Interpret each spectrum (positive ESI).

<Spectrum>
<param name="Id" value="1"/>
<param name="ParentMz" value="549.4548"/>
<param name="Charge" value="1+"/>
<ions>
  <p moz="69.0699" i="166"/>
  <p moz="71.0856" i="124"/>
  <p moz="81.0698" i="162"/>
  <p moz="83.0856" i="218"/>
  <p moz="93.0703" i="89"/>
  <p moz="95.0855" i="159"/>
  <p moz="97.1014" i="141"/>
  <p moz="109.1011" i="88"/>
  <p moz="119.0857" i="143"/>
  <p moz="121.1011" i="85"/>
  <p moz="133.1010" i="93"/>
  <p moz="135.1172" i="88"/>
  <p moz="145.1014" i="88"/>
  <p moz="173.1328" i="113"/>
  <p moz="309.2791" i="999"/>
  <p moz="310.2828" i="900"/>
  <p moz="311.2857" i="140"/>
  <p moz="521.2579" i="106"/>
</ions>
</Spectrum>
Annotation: Ion formula probably C30H62NO7+. What was isolated is the M+1 isotope of that ion. tR 312 s. Energy setting: 30.

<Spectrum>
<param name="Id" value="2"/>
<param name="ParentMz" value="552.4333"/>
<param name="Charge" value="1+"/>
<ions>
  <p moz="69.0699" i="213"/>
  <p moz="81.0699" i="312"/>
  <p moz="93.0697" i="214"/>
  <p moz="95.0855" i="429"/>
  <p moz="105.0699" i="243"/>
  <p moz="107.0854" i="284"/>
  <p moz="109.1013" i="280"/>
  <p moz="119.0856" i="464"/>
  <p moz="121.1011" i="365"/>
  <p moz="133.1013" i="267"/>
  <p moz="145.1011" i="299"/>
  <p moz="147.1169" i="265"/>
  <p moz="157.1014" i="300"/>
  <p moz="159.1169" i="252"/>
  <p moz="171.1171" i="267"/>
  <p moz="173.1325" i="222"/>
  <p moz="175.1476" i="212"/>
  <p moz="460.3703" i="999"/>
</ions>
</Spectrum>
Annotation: Low-mass fragments fit 173.1325 C13H17+, 171.1171 C13H15+, 159.1169 C12H15+, 157.1014 C12H13+, 147.1169 C11H15+, 145.1011 C11H13+, 133.1013 C10H13+, 121.1011 C9H13+, 119.0856 C9H11+, 109.1013 C8H13+, 107.0854 C8H11+, 105.0699 C8H9+, 95.0855 C7H11+, 93.0697 C7H9+, 81.0699 C6H9+, 69.0699 C5H9+. Formula: undetermined. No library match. tR 312 s. Energy setting: 30.

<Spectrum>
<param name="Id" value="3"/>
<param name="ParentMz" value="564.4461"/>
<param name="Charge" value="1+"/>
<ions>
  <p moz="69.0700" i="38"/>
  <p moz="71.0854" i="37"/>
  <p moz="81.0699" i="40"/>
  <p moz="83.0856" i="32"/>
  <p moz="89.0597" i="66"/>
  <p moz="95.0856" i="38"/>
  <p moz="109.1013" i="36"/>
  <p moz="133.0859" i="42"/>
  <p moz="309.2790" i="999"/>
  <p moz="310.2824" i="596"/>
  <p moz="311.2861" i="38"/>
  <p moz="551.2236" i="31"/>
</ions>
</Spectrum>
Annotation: Tentatively CCCCCCCCC=CCCCCCCCC(=O)OCCOCCOCCOCCOCCOCCO or a related isomer (C30H58O8, [M+NH4]+). Likely class: Fatty Acyls. (p = 0.65). tR 313 s. Energy setting: 30.
Possible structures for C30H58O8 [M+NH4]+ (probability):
CCCCCCCCC=CCCCCCCCC(=O)OCCOCCOCCOCCOCCOCCO 0.65
other 0.35
Assigned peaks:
m/z 309.2790 C20H37O2+

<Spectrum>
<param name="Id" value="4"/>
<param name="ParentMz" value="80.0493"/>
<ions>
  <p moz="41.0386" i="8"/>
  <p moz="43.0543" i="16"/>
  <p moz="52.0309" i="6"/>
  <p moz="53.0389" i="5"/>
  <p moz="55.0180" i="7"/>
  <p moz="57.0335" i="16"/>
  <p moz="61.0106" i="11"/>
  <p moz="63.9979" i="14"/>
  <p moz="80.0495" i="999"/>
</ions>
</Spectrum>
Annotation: Ion formula probably C5H6N+. tR 314 s. Energy setting: 30.

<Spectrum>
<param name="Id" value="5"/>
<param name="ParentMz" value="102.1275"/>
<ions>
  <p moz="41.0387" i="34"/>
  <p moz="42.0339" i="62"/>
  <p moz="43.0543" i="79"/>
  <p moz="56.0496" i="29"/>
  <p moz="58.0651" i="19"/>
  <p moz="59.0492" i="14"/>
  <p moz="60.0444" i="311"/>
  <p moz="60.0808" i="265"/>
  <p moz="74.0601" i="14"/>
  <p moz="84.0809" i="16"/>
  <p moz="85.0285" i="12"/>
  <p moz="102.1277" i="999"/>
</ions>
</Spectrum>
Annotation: Composition C6H16N+; not identified further. Likely class: Organonitrogen compounds. (p = 0.97). tR 314 s. Energy setting: 30.
Assigned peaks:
m/z 41.0387 C3H5+ (loss of C3H11N)
m/z 43.0543 C3H7+ (loss of C3H9N)
m/z 58.0651 C3H8N+ (loss of C3H8)
m/z 60.0808 C3H10N+ (loss of C3H6)
m/z 102.1277 C6H16N+ precursor

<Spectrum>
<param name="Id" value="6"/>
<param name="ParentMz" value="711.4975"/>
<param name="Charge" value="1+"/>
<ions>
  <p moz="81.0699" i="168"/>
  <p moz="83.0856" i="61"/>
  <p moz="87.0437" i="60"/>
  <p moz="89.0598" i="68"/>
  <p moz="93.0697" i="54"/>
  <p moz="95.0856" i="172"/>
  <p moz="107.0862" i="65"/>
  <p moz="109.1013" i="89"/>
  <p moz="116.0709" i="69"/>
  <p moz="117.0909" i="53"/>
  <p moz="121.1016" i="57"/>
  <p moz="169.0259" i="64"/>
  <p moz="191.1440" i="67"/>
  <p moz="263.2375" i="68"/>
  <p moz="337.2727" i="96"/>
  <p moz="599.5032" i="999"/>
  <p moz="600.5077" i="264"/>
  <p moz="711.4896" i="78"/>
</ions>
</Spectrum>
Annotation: [M+H]+ of C40H71O8P; probably CCCCCC=CCC=CCCCCCCCC(=O)OCC(COP(=O)(O)OC)OC(=O)CCCCCCCC=CCC=CCCCCC or a near isomer. (p = 0.74). tR 315 s. Energy setting: 30.
Possible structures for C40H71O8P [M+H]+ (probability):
CCCCCC=CCC=CCCCCCCCC(=O)OCC(COP(=O)(O)OC)OC(=O)CCCCCCCC=CCC=CCCCCC 0.21
other 0.79
Assigned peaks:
m/z 81.0699 C6H9+
m/z 83.0856 C6H11+
m/z 87.0437 C4H7O2+
m/z 93.0697 C7H9+
m/z 95.0856 C7H11+
m/z 107.0862 C8H11+
m/z 109.1013 C8H13+
m/z 117.0909 C6H13O2+
m/z 121.1016 C9H13+
m/z 169.0259 C4H10O5P+
m/z 191.1440 C13H19O+
m/z 263.2375 C18H31O+
m/z 337.2727 C21H37O3+
m/z 599.5032 C39H67O4+
m/z 711.4896 C40H72O8P+ precursor

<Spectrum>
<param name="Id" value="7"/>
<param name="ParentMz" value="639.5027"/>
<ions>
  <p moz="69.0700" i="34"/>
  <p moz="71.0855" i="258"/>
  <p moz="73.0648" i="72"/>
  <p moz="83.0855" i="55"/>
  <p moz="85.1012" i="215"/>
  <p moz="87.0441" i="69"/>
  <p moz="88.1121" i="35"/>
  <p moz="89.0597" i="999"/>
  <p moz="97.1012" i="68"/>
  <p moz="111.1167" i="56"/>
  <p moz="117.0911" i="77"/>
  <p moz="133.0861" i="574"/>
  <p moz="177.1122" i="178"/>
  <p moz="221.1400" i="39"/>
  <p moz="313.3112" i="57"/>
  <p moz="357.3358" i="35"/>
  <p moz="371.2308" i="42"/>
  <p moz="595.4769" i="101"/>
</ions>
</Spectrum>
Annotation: Tentatively CCCCCCCCCCCCCCCCOCCOCCOCCOCCOCCOCCOCCOCCOCCO or a related isomer (C34H70O10, [M+H]+). Likely class: Organooxygen compounds. (p = 0.52). tR 317 s. Energy setting: 30.
Possible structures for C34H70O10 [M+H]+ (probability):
CCCCCCCCCCCCCCCCOCCOCCOCCOCCOCCOCCOCCOCCOCCO 0.52
other 0.48
Assigned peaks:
m/z 71.0855 C5H11+
m/z 73.0648 C4H9O+
m/z 83.0855 C6H11+
m/z 85.1012 C6H13+
m/z 87.0441 C4H7O2+
m/z 97.1012 C7H13+
m/z 111.1167 C8H15+
m/z 117.0911 C6H13O2+
m/z 313.3112 C20H41O2+
m/z 595.4769 C32H67O9+ (loss of C2H4O)

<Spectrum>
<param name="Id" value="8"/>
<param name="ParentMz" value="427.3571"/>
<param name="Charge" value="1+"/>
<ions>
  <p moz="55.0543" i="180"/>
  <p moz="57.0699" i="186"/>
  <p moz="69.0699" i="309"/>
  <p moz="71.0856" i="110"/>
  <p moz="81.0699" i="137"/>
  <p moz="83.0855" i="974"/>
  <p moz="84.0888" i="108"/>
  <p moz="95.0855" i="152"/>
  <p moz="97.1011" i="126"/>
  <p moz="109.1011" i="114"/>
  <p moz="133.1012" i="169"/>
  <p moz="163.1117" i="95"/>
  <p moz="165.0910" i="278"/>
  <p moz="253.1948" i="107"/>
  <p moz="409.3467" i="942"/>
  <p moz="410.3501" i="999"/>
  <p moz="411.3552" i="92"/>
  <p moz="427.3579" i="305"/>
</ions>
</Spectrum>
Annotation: Likely formula C29H46O2 ([M+H]+, ion C29H47O2+). Likely class: Steroids and steroid derivatives. (p = 0.89). tR 321 s. Energy setting: 30.
Possible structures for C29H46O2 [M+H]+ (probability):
6-Hydroxystigmasta-4,22-dien-3-one, CCC(C=CC(C)C1CCC2C3CC(O)C4=CC(=O)CCC4(C)C3CCC12C)C(C)C 0.10
7-Oxostigmasterol, CCC(C=CC(C)C1CCC2C3C(=O)C=C4CC(O)CCC4(C)C3CCC12C)C(C)C 0.10
CCC(C=CC(C)C1CCC2C3CC(=O)C4CC5OC5CC4(C)C3CCC12C)C(C)C 0.07
CCC(C=CC(C)C1CCC2C3CC=C4CC(O)CC(=O)C4(C)C3CCC12C)C(C)C 0.04
other 0.69
Assigned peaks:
m/z 55.0543 C4H7+
m/z 57.0699 C4H9+
m/z 69.0699 C5H9+
m/z 71.0856 C5H11+
m/z 81.0699 C6H9+
m/z 83.0855 C6H11+
m/z 95.0855 C7H11+
m/z 97.1011 C7H13+
m/z 109.1011 C8H13+
m/z 133.1012 C10H13+
m/z 163.1117 C11H15O+
m/z 165.0910 C10H13O2+
m/z 253.1948 C19H25+
m/z 409.3467 C29H45O+ (loss of H2O)
m/z 427.3579 C29H47O2+ precursor

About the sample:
Species: Medicago sativa (alfalfa silage)
Acquired on: Thermo Orbitrap Exploris 120
Study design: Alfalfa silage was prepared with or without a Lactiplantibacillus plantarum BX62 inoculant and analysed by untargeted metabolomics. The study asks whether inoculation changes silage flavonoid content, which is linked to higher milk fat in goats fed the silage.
Material: alfalfa silage
Treatment: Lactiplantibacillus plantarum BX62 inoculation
Method: positive mode
Sample: factor: BX62 inoculation; sample source: BX62 Silage
Data set: Silage-derived flavonoids reprogram rumen microbiota to improve milk fat synthesis via rumen-mammary gland axis
Repository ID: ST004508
